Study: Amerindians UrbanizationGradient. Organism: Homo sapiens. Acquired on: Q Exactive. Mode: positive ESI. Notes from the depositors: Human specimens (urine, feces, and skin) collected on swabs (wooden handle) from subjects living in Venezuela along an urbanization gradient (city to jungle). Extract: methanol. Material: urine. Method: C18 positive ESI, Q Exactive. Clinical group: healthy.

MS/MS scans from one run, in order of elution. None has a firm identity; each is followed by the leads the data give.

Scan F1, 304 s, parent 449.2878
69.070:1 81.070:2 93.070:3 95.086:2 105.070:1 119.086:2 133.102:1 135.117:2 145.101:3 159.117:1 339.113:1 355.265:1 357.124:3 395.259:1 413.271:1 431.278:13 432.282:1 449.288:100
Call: Best ion formula, uncertain: C26H41O6+. This scan alone may not settle the call.

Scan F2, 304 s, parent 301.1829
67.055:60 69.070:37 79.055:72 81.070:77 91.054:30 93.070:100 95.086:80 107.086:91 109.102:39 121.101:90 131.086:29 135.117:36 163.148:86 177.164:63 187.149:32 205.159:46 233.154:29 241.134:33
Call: Tentative formulas, best first: C16H29O3S+ 0.83. Under C16H29O3S+: assigned ions: 233.154 C15H21O2+, 205.159 C14H21O+, 187.149 C14H19+, 177.164 C13H21+, 163.148 C12H19+, 135.117 C10H15+, 131.086 C10H11+, 121.101 C9H13+, 109.102 C8H13+, 107.086 C8H11+, 95.086 C7H11+, 93.070 C7H9+, 91.054 C7H7+, 81.070 C6H9+, 79.055 C6H7+, 69.070 C5H9+, 67.055 C5H7+. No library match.

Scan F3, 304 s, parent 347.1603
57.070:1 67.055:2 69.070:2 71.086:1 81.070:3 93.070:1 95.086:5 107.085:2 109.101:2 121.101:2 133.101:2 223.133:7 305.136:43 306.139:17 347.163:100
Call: Small ions: 95.086 C7H11+, 81.070 C6H9+. No confident formula. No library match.

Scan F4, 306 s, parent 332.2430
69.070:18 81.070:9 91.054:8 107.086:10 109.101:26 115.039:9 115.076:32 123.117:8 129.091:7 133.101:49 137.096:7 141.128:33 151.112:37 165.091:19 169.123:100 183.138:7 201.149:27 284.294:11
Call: Best ion formula, uncertain: C17H34NO5+. Confidence 0.80.
Peak assignments: 69.070 = C5H9+; 81.070 = C6H9+; 91.054 = C7H7+; 107.086 = C8H11+; 109.101 = C8H13+; 115.039 = C5H7O3+; 115.076 = C6H11O2+; 123.117 = C9H15+; 129.091 = C7H13O2+; 133.101 = C10H13+ (loss of C7H21NO5); 137.096 = C9H13O+ (loss of C8H21NO4); 141.128 = C9H17O+ (loss of C8H17NO4); 151.112 = C10H15O+ (loss of C7H19NO4); 165.091 = C10H13O2+ (loss of C7H21NO3); 169.123 = C10H17O2+ (loss of C7H17NO3); 183.138 = C11H19O2+ (loss of C6H15NO3); 201.149 = C11H21O3+ (loss of C6H13NO2)

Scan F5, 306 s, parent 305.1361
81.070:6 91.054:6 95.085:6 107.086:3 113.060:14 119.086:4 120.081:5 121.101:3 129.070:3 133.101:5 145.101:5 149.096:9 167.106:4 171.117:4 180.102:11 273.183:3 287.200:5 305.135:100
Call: Small ions: 145.101 C11H13+, 133.101 C10H13+, 129.070 C10H9+, 121.101 C9H13+, 120.081 C8H10N+, 119.086 C9H11+, 113.060 C6H9O2+, 107.086 C8H11+, 95.085 C7H11+, 91.054 C7H7+, 81.070 C6H9+. No confident formula. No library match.

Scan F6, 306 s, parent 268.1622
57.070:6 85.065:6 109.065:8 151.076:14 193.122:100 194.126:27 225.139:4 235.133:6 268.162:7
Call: C15H23O4+; most likely C15H22O4 as [M+H]+. No structure assigned. What was isolated is the M+1 isotope of that ion. Confidence 0.85.

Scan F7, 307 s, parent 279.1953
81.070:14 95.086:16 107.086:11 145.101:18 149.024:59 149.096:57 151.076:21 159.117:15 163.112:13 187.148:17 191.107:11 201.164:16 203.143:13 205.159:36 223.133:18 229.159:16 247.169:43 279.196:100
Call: Ion formula C17H27O3+; adduct and structure open. Confidence 1.00.
Peak assignments: 81.070 = C6H9+ (loss of C11H18O3); 95.086 = C7H11+ (loss of C10H16O3); 107.086 = C8H11+ (loss of C9H16O3); 145.101 = C11H13+ (loss of C6H14O3); 149.096 = C10H13O+ (loss of C7H14O2); 151.076 = C9H11O2+ (loss of C8H16O); 159.117 = C12H15+ (loss of C5H12O3); 163.112 = C11H15O+ (loss of C6H12O2); 187.148 = C14H19+ (loss of C3H8O3); 191.107 = C12H15O2+ (loss of C5H12O); 201.164 = C15H21+ (loss of C2H6O3); 203.143 = C14H19O+ (loss of C3H8O2); 205.159 = C14H21O+ (loss of C3H6O2); 223.133 = C13H19O3+ (loss of C4H8); 229.159 = C16H21O+ (loss of CH6O2); 247.169 = C16H23O2+ (loss of CH4O); 279.196 = C17H27O3+ (precursor)

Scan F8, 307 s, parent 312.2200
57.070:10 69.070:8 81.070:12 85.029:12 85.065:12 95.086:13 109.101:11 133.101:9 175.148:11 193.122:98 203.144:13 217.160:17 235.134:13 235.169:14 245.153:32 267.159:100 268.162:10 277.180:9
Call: Small ions: 133.101 C10H13+, 109.101 C8H13+, 95.086 C7H11+, 85.065 C5H9O+, 85.029 C4H5O2+, 81.070 C6H9+, 69.070 C5H9+, 57.070 C4H9+. No confident formula. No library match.

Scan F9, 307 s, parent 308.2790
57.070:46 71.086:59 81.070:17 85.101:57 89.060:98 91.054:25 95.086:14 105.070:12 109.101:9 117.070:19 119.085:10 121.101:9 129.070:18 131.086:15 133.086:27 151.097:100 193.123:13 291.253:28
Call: Tentatively 2-[2-(2-decoxyethoxy)ethoxy]ethanol, CCCCCCCCCCOCCOCCOCCO or a related isomer (C16H34O4, [M+NH4]+). Confidence 0.50.
Peak assignments: 57.070 = C4H9+; 71.086 = C5H11+; 81.070 = C6H9+; 85.101 = C6H13+; 91.054 = C7H7+; 95.086 = C7H11+; 105.070 = C8H9+; 109.101 = C8H13+ (loss of C8H25NO4); 119.085 = C9H11+ (loss of C7H27NO4); 121.101 = C9H13+ (loss of C7H25NO4); 151.097 = C6H15O4+ (loss of C10H23N); 291.253 = C16H35O4+ (loss of NH3)
Chance of each structure for C16H34O4 [M+NH4]+: 2-[2-(2-decoxyethoxy)ethoxy]ethanol, CCCCCCCCCCOCCOCCOCCO: 32%; 2-[2-[2-(7-methylnonoxy)ethoxy]ethoxy]ethanol, CCC(C)CCCCCCOCCOCCOCCO: 6%; 2-[2-[2-(8-methylnonoxy)ethoxy]ethoxy]ethanol, CC(C)CCCCCCCOCCOCCOCCO: 5%; 2-[2-[2-(3-methylnonoxy)ethoxy]ethoxy]ethanol, CCCCCCC(C)CCOCCOCCOCCO: 4%; 2-[2-[2-(2-methylnonoxy)ethoxy]ethoxy]ethanol, CCCCCCCC(C)COCCOCCOCCO: 3%; none of these: 50%

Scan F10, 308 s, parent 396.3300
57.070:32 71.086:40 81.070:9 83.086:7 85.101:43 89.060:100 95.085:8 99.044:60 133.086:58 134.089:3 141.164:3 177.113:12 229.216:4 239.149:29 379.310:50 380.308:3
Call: Tentatively 2-[2-[2-[2-(2-decoxyethoxy)ethoxy]ethoxy]ethoxy]ethanol, CCCCCCCCCCOCCOCCOCCOCCOCCO or a related isomer (C20H42O6, [M+NH4]+). Confidence 0.51.
Peak assignments: 57.070 = C4H9+; 71.086 = C5H11+; 81.070 = C6H9+; 83.086 = C6H11+; 85.101 = C6H13+; 89.060 = C4H9O2+; 95.085 = C7H11+; 99.044 = C5H7O2+; 133.086 = C6H13O3+; 177.113 = C8H17O4+; 239.149 = C10H23O6+ (loss of C10H23N)
Chance of each structure for C20H42O6 [M+NH4]+: 2-[2-[2-[2-(2-decoxyethoxy)ethoxy]ethoxy]ethoxy]ethanol, CCCCCCCCCCOCCOCCOCCOCCOCCO: 51%; CCCCC(C)CCCCOCCOCCOCCOCCOCCO: 6%; CCCCCCC(C)CCOCCOCCOCCOCCOCCO: 5%; CC(C)CCCCCCCOCCOCCOCCOCCOCCO: 4%; CCCCCC(C)CCCOCCOCCOCCOCCOCCO: 4%; none of these: 30%

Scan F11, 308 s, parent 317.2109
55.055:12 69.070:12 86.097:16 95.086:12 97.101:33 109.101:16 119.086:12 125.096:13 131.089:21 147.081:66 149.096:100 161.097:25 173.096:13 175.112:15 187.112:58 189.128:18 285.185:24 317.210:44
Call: Neutral losses: CH4O to 285.185. Small ions: 149.096 C10H13O+, 125.096 C8H13O+, 119.086 C9H11+, 109.101 C8H13+, 97.101 C7H13+, 95.086 C7H11+, 86.097 C5H12N+, 69.070 C5H9+, 55.055 C4H7+. No confident formula. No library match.

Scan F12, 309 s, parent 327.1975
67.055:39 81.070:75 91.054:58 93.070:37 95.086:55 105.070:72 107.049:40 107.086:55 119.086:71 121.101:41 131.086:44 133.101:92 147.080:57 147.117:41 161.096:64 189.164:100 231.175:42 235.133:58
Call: Best ion formula, uncertain: C21H27O3+. This scan alone may not settle the call. Confidence 0.77.
Peak assignments: 67.055 = C5H7+; 81.070 = C6H9+; 91.054 = C7H7+; 93.070 = C7H9+; 95.086 = C7H11+; 105.070 = C8H9+; 107.049 = C7H7O+; 107.086 = C8H11+; 119.086 = C9H11+; 121.101 = C9H13+; 131.086 = C10H11+ (loss of C11H16O3); 133.101 = C10H13+ (loss of C11H14O3); 147.080 = C10H11O+ (loss of C11H16O2); 147.117 = C11H15+ (loss of C10H12O3); 161.096 = C11H13O+ (loss of C10H14O2); 189.164 = C14H21+ (loss of C7H6O3); 231.175 = C16H23O+ (loss of C5H4O2); 235.133 = C14H19O3+ (loss of C7H8)
Chance of each structure for C21H26O3 [M+H]+: Moxestrol, C#CC1(O)CCC2C3CCc4cc(O)ccc4C3C(OC)CC21C: 27%; none of these: 73%

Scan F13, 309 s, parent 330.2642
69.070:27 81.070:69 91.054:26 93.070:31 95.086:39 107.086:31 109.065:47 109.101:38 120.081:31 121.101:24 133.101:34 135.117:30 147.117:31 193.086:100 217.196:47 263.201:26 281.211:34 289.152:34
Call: Ion formula C18H36NO4+; adduct and structure open. Confidence 0.99.
Peak assignments: 69.070 = C5H9+; 81.070 = C6H9+; 91.054 = C7H7+; 93.070 = C7H9+; 95.086 = C7H11+; 107.086 = C8H11+; 109.065 = C7H9O+; 109.101 = C8H13+; 121.101 = C9H13+; 133.101 = C10H13+ (loss of C8H23NO4); 135.117 = C10H15+ (loss of C8H21NO4); 147.117 = C11H15+ (loss of C7H21NO4); 217.196 = C16H25+ (loss of C2H11NO4); 263.201 = C17H27O2+ (loss of CH9NO2); 281.211 = C17H29O3+ (loss of CH7NO)

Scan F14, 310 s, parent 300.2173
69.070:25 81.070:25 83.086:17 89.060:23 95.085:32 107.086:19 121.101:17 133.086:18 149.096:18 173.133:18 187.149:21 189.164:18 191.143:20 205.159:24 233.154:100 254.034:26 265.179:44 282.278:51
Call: Best ion formula, uncertain: C16H30NO4+. Confidence 0.67.
Peak assignments: 69.070 = C5H9+; 81.070 = C6H9+; 83.086 = C6H11+; 95.085 = C7H11+; 107.086 = C8H11+ (loss of C8H19NO4); 121.101 = C9H13+ (loss of C7H17NO4); 149.096 = C10H13O+ (loss of C6H17NO3); 173.133 = C13H17+ (loss of C3H13NO4); 187.149 = C14H19+ (loss of C2H11NO4); 189.164 = C14H21+ (loss of C2H9NO4); 191.143 = C13H19O+ (loss of C3H11NO3); 205.159 = C14H21O+ (loss of C2H9NO3); 233.154 = C15H21O2+ (loss of CH9NO2); 265.179 = C16H25O3+ (loss of H2O + NH3)

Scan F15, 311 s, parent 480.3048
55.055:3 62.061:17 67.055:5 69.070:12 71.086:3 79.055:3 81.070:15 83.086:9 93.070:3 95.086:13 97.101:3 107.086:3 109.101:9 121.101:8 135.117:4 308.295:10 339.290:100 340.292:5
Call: Small ions: 121.101 C9H13+, 109.101 C8H13+, 95.086 C7H11+, 83.086 C6H11+, 81.070 C6H9+, 69.070 C5H9+, 62.061 C2H8NO+. No confident formula. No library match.

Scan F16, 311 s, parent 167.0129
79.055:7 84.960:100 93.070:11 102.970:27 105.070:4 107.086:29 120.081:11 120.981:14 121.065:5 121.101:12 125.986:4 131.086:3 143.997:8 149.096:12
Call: Probably not a sample metabolite as such: calcium adduct ion, CaC5H7N2O2+. This scan alone may not settle the call. Confidence 0.87.

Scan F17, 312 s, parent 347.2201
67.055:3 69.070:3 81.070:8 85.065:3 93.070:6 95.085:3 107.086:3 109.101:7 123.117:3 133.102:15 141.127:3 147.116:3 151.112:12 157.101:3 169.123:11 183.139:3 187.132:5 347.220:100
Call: Best ion formula, uncertain: C19H32NaO4+. Another ion of the same compound would help confirm this. Confidence 0.76.
Peak assignments: 67.055 = C5H7+; 69.070 = C5H9+; 81.070 = C6H9+; 85.065 = C5H9O+; 93.070 = C7H9+; 95.085 = C7H11+; 107.086 = C8H11+; 109.101 = C8H13+; 123.117 = C9H15+; 133.102 = C10H13+; 141.127 = C9H17O+; 147.116 = C11H15+; 151.112 = C10H15O+ (loss of C9H17NaO3); 157.101 = C12H13+ (loss of C7H19NaO4); 169.123 = C10H17O2+ (loss of C9H15NaO2); 183.139 = C11H19O2+ (loss of C8H13NaO2); 187.132 = C10H19O3+ (loss of C9H13NaO); 347.220 = C19H32NaO4+ (precursor)

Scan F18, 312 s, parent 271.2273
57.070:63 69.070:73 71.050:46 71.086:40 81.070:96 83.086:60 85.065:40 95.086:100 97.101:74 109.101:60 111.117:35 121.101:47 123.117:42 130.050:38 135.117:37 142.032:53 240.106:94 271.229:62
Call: Small ions: 123.117 C9H15+, 111.117 C8H15+, 109.101 C8H13+, 97.101 C7H13+, 95.086 C7H11+, 85.065 C5H9O+, 83.086 C6H11+, 81.070 C6H9+, 71.086 C5H11+, 71.050 C4H7O+, 69.070 C5H9+, 57.070 C4H9+. No confident formula. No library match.

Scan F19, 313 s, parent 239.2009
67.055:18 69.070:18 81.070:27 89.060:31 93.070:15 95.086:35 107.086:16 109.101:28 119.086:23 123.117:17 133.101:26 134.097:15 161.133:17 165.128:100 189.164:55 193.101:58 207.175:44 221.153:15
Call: A weak lead: FA 14:2 methyl ester, C15H26O2, [M+H]+. Confidence 0.50.
Peak assignments: 67.055 = C5H7+ (loss of C10H20O2); 69.070 = C5H9+ (loss of C10H18O2); 81.070 = C6H9+ (loss of C9H18O2); 93.070 = C7H9+ (loss of C8H18O2); 95.086 = C7H11+ (loss of C8H16O2); 107.086 = C8H11+ (loss of C7H16O2); 109.101 = C8H13+ (loss of C7H14O2); 119.086 = C9H11+ (loss of C6H16O2); 123.117 = C9H15+ (loss of C6H12O2); 161.133 = C12H17+ (loss of C3H10O2); 165.128 = C11H17O+ (loss of C4H10O); 189.164 = C14H21+ (loss of CH6O2); 207.175 = C14H23O+ (loss of CH4O)

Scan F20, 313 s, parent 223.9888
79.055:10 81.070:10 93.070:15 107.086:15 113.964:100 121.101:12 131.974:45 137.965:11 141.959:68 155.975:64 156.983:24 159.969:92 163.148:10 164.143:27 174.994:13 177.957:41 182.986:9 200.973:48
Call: Likely inorganic or metal-containing ion. Confidence 0.80.

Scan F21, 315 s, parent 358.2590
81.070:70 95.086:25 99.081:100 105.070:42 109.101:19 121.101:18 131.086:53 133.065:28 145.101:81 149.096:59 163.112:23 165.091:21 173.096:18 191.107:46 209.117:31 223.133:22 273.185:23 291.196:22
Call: C19H36NO5+; most likely C19H32O5 as [M+NH4]+. No structure assigned. Confidence 0.84.
Peak assignments: 81.070 = C6H9+; 95.086 = C7H11+; 99.081 = C6H11O+; 105.070 = C8H9+; 109.101 = C8H13+; 121.101 = C9H13+; 131.086 = C10H11+; 133.065 = C9H9O+; 145.101 = C11H13+; 149.096 = C10H13O+; 163.112 = C11H15O+ (loss of C8H21NO4); 165.091 = C10H13O2+ (loss of C9H23NO3); 173.096 = C12H13O+ (loss of C7H23NO4); 191.107 = C12H15O2+ (loss of C7H21NO3); 273.185 = C18H25O2+ (loss of CH11NO3); 291.196 = C18H27O3+ (loss of CH9NO2)

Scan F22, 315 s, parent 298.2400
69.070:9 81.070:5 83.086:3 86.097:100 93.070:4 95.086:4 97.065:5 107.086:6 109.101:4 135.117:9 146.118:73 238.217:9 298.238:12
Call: C17H32NO3+; most likely C17H31NO3 as [M+H]+. No structure assigned. Confidence 0.72.
Peak assignments: 69.070 = C5H9+; 81.070 = C6H9+; 86.097 = C5H12N+; 93.070 = C7H9+; 95.086 = C7H11+; 97.065 = C6H9O+; 107.086 = C8H11+ (loss of C9H21NO3); 135.117 = C10H15+ (loss of C7H17NO3); 146.118 = C7H16NO2+ (loss of C10H16O); 238.217 = C15H28NO+ (loss of C2H4O2); 298.238 = C17H32NO3+ (precursor)

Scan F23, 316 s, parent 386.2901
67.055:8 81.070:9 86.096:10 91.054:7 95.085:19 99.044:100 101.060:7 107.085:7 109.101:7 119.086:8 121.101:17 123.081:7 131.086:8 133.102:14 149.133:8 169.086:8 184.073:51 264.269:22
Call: Small ions: 149.133 C11H17+, 133.102 C10H13+, 131.086 C10H11+, 123.081 C8H11O+, 121.101 C9H13+, 119.086 C9H11+, 109.101 C8H13+, 107.085 C8H11+, 101.060 C5H9O2+, 99.044 C5H7O2+, 95.085 C7H11+, 91.054 C7H7+, 86.096 C5H12N+, 81.070 C6H9+, 67.055 C5H7+. No confident formula. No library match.

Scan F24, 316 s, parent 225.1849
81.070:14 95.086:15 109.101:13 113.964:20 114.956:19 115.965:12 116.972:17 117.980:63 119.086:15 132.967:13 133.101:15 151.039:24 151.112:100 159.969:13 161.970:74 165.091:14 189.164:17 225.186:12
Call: Ion formula C14H25O2+; adduct and structure open. This scan alone may not settle the call. Some main peaks are unassigned, so the spectrum may be mixed.

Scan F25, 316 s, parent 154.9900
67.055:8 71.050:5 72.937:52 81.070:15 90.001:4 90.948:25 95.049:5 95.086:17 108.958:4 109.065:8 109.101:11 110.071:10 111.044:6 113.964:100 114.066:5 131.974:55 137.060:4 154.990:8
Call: Probably not a sample metabolite as such: iron adduct ion, FeC4H7N2O+. Confidence 0.96.
